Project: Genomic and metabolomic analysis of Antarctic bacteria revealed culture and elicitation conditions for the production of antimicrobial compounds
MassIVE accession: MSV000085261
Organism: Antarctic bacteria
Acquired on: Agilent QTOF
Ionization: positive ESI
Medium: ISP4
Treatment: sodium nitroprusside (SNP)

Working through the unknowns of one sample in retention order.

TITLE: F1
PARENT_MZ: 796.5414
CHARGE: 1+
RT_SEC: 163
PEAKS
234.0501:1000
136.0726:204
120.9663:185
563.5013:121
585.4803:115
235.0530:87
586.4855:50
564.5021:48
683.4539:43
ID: Ion formula probably C42H80NNaO9P+. (p = 0.66).
Peak assignments: 683.4539 C36H69NaO8P+ | 136.0726 C6H11NNaO+

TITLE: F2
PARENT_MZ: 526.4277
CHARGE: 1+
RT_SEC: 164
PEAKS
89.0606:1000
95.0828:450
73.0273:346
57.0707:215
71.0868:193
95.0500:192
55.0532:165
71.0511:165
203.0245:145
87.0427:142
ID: Ion formula probably C34H56NO3+. This scan alone may not settle the call. (p = 0.78).
Peak assignments: 95.0500 C6H7O+ | 87.0427 C4H7O2+ | 73.0273 C3H5O2+ | 71.0868 C5H11+ | 57.0707 C4H9+ | 55.0532 C4H7+

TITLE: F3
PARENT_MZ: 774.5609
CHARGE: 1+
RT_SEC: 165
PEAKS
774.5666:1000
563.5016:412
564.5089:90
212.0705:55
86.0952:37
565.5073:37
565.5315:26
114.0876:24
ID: Likely formula C42H80NO9P ([M+H]+, ion C42H81NO9P+). Likely class: Glycerophospholipids. (p = 0.75).
Peak assignments: 774.5666 C42H81NO9P+ precursor | 565.5315 C40H69O+ | 563.5016 C36H67O4+ | 212.0705 C13H10NO2+ | 86.0952 C5H12N+

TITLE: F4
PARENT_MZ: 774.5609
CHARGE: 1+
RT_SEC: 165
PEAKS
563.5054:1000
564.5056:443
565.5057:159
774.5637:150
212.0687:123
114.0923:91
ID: Likely formula C42H80NO9P ([M+H]+, ion C42H81NO9P+). Likely class: Glycerophospholipids. (p = 0.76).
Peak assignments: 774.5637 C42H81NO9P+ precursor | 564.5056 C32H71NO4P+ | 563.5054 C36H67O4+ | 114.0923 C6H12NO+

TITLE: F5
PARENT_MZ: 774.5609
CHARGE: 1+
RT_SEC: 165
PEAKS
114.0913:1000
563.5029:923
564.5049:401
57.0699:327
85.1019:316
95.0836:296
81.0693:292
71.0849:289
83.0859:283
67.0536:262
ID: Likely formula C42H80NO9P ([M+H]+, ion C42H81NO9P+). (p = 0.78).
Peak assignments: 563.5029 C36H67O4+ | 114.0913 C6H12NO+ | 95.0836 C7H11+ | 85.1019 C6H13+ | 83.0859 C6H11+ | 81.0693 C6H9+ | 71.0849 C5H11+ | 67.0536 C5H7+ | 57.0699 C4H9+

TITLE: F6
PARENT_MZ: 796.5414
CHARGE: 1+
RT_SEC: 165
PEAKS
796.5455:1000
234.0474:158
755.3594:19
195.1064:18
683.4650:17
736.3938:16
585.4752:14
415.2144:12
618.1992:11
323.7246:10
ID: Likely formula C42H80NO9P ([M+Na]+, ion C42H80NNaO9P+). Another ion of the same compound would help confirm this. (p = 0.74)

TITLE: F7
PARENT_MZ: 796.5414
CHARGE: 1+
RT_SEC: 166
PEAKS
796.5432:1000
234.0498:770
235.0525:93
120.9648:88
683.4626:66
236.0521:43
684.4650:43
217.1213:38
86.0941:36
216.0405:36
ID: Likely formula C42H80NO9P ([M+Na]+, ion C42H80NNaO9P+). Another ion of the same compound would help confirm this. (p = 0.74)

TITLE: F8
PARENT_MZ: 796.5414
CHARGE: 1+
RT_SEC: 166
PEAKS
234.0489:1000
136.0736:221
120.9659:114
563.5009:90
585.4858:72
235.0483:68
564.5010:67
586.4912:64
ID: Ion formula probably C42H80NNaO9P+. (p = 0.66).
Peak assignments: 235.0483 C10H13NaO3P+ | 234.0489 C6H14NNaO5P+

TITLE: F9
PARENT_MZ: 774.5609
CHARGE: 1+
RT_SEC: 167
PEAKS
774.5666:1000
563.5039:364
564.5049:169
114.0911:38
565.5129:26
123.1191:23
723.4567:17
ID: Likely formula C42H80NO9P ([M+H]+, ion C42H81NO9P+). Likely class: Glycerophospholipids. (p = 0.74).
Peak assignments: 774.5666 C42H81NO9P+ precursor | 563.5039 C36H67O4+ | 114.0911 C6H12NO+

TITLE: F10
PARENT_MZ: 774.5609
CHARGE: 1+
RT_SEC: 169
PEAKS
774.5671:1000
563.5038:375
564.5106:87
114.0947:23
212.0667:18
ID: Tentatively CCCCCCC=CCCCCCCCC(=O)OC(COC(=O)CCCCCCCCCCCCCC)COP(=O)(O)OCCNC(=O)CCCCC or a related isomer (C42H80NO9P, [M+H]+). Likely class: Glycerophospholipids. (p = 0.50).
Peak assignments: 774.5671 C42H81NO9P+ precursor | 563.5038 C36H67O4+ | 212.0667 C6H15NO5P+

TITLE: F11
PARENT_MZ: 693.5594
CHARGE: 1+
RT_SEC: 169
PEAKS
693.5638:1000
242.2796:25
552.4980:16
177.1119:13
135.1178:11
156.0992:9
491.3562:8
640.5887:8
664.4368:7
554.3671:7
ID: Fragments with one fitting formula: 135.1178 C10H15+.

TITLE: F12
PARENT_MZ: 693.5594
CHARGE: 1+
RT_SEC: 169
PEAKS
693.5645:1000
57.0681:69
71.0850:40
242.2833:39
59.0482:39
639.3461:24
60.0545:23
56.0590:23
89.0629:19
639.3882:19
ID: Fragments with one fitting formula: 71.0850 C5H11+, 59.0482 C3H7O+, 57.0681 C4H9+.

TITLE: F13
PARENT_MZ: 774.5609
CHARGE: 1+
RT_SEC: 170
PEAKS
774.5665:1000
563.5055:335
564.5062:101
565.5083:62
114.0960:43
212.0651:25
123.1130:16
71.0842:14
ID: Ion formula probably C42H81NO9P+. Likely class: Glycerophospholipids. (p = 0.76).
Peak assignments: 774.5665 C42H81NO9P+ precursor | 563.5055 C36H67O4+ | 71.0842 C5H11+

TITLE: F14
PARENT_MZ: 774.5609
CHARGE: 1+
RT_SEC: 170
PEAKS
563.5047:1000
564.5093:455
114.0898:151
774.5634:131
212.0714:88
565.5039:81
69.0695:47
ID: Likely formula C42H80NO9P ([M+H]+, ion C42H81NO9P+). Likely class: Glycerophospholipids. (p = 0.75).
Peak assignments: 774.5634 C42H81NO9P+ precursor | 563.5047 C36H67O4+ | 212.0714 C13H10NO2+ | 114.0898 C6H12NO+ | 69.0695 C5H9+

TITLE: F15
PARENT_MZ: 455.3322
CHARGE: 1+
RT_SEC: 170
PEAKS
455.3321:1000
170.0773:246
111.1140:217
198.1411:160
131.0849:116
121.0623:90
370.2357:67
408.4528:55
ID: Ion formula probably C24H48NaO6+. This scan alone may not settle the call.

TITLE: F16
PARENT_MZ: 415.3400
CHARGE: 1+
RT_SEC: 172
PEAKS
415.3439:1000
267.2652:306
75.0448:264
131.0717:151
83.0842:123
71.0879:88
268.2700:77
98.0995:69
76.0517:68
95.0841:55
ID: Ion formula probably C24H47O5+. (p = 0.54).
Structure candidates, most likely first: CC(=O)CCCCCCCCCCCCCCCCOC1OC(C)C(O)CC1O as [M+H]+, p=0.24 | CC(=O)CCCCCCCCCCCCCCC(C)OC1OC(C)C(O)CC1O as [M+H]+, p=0.06 | 3-(2,3-Dihydroxypropoxy)-2-hydroxypropyl stearate, CCCCCCCCCCCCCCCCCC(=O)OCC(O)COCC(O)CO as [M+H-H2O]+, p=0.05 | other, p=0.65
Peak assignments: 415.3439 C24H47O5+ precursor | 267.2652 C18H35O+ | 95.0841 C7H11+ | 83.0842 C6H11+ | 75.0448 C3H7O2+

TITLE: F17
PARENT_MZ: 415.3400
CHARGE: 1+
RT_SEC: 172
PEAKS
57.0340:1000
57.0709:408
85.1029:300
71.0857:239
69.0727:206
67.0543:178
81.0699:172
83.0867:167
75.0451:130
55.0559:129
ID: Likely formula C24H46O5 ([M+H]+, ion C24H47O5+). Likely class: Glycerolipids. (p = 0.74).
Structure candidates for C24H48O6 [M+H-H2O]+, most likely first: 3-(2,3-Dihydroxypropoxy)-2-hydroxypropyl stearate, CCCCCCCCCCCCCCCCCC(=O)OCC(O)COCC(O)CO, p=0.11 | [2-(2,3-dihydroxypropoxy)-3-hydroxypropyl] octadecanoate, CCCCCCCCCCCCCCCCCC(=O)OCC(CO)OCC(O)CO, p=0.03 | other, p=0.86
Peak assignments: 83.0867 C6H11+ | 81.0699 C6H9+ | 75.0451 C3H7O2+ | 71.0857 C5H11+ | 67.0543 C5H7+ | 57.0709 C4H9+ | 57.0340 C3H5O+

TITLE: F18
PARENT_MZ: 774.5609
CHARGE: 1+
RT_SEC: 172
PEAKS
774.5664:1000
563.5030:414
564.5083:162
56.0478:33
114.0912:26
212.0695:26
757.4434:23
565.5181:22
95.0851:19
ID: Likely formula C42H80NO9P ([M+H]+, ion C42H81NO9P+). Likely class: Glycerophospholipids. (p = 0.73).
Peak assignments: 774.5664 C42H81NO9P+ precursor | 565.5181 C36H69O4+ | 563.5030 C36H67O4+ | 114.0912 C6H12NO+ | 95.0851 C7H11+ | 56.0478 C3H6N+

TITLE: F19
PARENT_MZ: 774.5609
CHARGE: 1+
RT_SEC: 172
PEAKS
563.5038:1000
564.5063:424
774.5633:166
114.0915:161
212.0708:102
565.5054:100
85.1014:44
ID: Likely formula C42H80NO9P ([M+H]+, ion C42H81NO9P+). Likely class: Glycerophospholipids. (p = 0.75).
Peak assignments: 774.5633 C42H81NO9P+ precursor | 563.5038 C36H67O4+ | 212.0708 C13H10NO2+ | 114.0915 C6H12NO+ | 85.1014 C6H13+

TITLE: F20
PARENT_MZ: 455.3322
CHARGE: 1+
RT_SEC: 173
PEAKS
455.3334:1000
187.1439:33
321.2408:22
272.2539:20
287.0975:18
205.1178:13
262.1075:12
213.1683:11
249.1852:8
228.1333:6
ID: Ion formula probably C24H48NaO6+. This scan alone may not settle the call. (p = 0.81).
Peak assignments: 455.3334 C24H48NaO6+ precursor | 321.2408 C18H34NaO3+ | 249.1852 C16H25O2+

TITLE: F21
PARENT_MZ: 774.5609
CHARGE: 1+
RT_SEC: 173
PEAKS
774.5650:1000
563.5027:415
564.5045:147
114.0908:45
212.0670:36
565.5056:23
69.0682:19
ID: Likely formula C42H80NO9P ([M+H]+, ion C42H81NO9P+). Likely class: Glycerophospholipids. (p = 0.75).
Peak assignments: 774.5650 C42H81NO9P+ precursor | 563.5027 C36H67O4+ | 212.0670 C6H15NO5P+ | 114.0908 C6H12NO+ | 69.0682 C5H9+

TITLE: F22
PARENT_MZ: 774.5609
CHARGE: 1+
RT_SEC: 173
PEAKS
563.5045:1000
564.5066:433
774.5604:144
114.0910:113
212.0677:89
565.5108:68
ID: Tentatively CCCCCCC=CCCCCCCCC(=O)OC(COC(=O)CCCCCCCCCCCCCC)COP(=O)(O)OCCNC(=O)CCCCC or a related isomer (C42H80NO9P, [M+H]+). Likely class: Glycerophospholipids. (p = 0.50).
Peak assignments: 774.5604 C42H81NO9P+ precursor | 563.5045 C36H67O4+ | 212.0677 C6H15NO5P+ | 114.0910 C6H12NO+

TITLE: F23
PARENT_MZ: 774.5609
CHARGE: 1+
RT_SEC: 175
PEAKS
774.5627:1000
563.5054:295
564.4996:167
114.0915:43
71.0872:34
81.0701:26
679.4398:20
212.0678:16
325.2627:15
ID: Likely formula C42H80NO9P ([M+H]+, ion C42H81NO9P+). Likely class: Glycerophospholipids. (p = 0.74).
Peak assignments: 774.5627 C42H81NO9P+ precursor | 564.4996 C35H66NO4+ | 563.5054 C36H67O4+ | 114.0915 C6H12NO+ | 81.0701 C6H9+

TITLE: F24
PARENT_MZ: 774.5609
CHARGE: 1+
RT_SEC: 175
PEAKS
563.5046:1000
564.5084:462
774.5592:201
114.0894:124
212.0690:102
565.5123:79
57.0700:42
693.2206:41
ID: Likely formula C42H80NO9P ([M+H]+, ion C42H81NO9P+). Likely class: Glycerophospholipids. (p = 0.75).
Peak assignments: 774.5592 C42H81NO9P+ precursor | 563.5046 C36H67O4+ | 114.0894 C6H12NO+ | 57.0700 C4H9+

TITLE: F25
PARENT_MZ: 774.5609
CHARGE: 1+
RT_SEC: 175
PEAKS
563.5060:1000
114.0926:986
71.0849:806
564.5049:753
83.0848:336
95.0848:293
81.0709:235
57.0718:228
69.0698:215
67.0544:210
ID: Likely formula C42H80NO9P ([M+H]+, ion C42H81NO9P+). (p = 0.77).
Peak assignments: 564.5049 C32H71NO4P+ | 563.5060 C36H67O4+ | 95.0848 C7H11+ | 83.0848 C6H11+ | 81.0709 C6H9+ | 71.0849 C5H11+ | 69.0698 C5H9+ | 67.0544 C5H7+

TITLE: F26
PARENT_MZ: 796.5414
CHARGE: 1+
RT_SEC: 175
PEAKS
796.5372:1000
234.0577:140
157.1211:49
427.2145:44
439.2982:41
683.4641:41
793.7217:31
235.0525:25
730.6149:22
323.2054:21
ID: Ion formula probably C42H80NNaO9P+. Another ion of the same compound would help confirm this.

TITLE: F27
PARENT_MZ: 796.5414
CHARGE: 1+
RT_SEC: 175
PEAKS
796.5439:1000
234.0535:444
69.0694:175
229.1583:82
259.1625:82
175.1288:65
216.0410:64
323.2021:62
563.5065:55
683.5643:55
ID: Likely formula C42H80NO9P ([M+Na]+, ion C42H80NNaO9P+). Another ion of the same compound would help confirm this. (p = 0.74).
Peak assignments: 796.5439 C42H80NNaO9P+ precursor | 563.5065 C36H67O4+ | 229.1583 C16H21O+ | 69.0694 C5H9+

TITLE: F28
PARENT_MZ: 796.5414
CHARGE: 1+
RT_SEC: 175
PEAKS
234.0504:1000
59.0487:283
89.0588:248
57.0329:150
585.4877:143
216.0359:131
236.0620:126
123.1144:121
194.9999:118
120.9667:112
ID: Likely formula C42H80NO9P ([M+Na]+, ion C42H80NNaO9P+). Another ion of the same compound would help confirm this. (p = 0.74).
Peak assignments: 120.9667 C2H2O4P+ | 59.0487 C3H7O+ | 57.0329 C3H5O+

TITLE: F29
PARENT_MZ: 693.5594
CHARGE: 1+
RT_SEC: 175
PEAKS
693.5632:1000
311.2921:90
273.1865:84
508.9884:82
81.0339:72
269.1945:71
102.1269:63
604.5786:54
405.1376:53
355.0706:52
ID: Fragments with one fitting formula: 102.1269 C6H16N+.

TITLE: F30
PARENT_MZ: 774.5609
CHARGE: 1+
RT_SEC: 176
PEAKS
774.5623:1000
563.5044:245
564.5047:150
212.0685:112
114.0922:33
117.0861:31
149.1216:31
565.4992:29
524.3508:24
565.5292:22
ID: Likely formula C42H80NO9P ([M+H]+, ion C42H81NO9P+). Likely class: Glycerophospholipids. (p = 0.73).
Peak assignments: 774.5623 C42H81NO9P+ precursor | 565.5292 C40H69O+ | 564.5047 C32H71NO4P+ | 563.5044 C36H67O4+ | 114.0922 C6H12NO+

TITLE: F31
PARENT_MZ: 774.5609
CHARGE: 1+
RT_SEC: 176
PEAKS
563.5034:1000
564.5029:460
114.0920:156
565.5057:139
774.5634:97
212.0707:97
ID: Likely formula C42H80NO9P ([M+H]+, ion C42H81NO9P+). Likely class: Glycerophospholipids. (p = 0.75).
Peak assignments: 774.5634 C42H81NO9P+ precursor | 563.5034 C36H67O4+ | 212.0707 C13H10NO2+ | 114.0920 C6H12NO+

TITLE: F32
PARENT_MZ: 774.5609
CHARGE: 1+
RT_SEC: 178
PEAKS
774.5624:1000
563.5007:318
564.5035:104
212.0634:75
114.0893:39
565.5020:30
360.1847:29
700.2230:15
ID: Likely formula C42H80NO9P ([M+H]+, ion C42H81NO9P+). Likely class: Glycerophospholipids. (p = 0.75).
Peak assignments: 774.5624 C42H81NO9P+ precursor | 563.5007 C36H67O4+

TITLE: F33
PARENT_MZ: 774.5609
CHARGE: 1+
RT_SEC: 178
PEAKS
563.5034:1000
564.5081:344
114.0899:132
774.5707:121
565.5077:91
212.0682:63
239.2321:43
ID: Likely formula C42H80NO9P ([M+H]+, ion C42H81NO9P+). Likely class: Glycerophospholipids. (p = 0.75).
Peak assignments: 774.5707 C42H81NO9P+ precursor | 563.5034 C36H67O4+ | 114.0899 C6H12NO+

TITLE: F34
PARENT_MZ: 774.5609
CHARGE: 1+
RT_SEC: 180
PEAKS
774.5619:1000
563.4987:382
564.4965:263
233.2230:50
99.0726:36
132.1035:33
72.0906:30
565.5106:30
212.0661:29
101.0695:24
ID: Likely formula C42H80NO9P ([M+H]+, ion C42H81NO9P+). Likely class: Glycerophospholipids. (p = 0.72).
Peak assignments: 774.5619 C42H81NO9P+ precursor | 564.4965 C35H66NO4+ | 212.0661 C6H15NO5P+
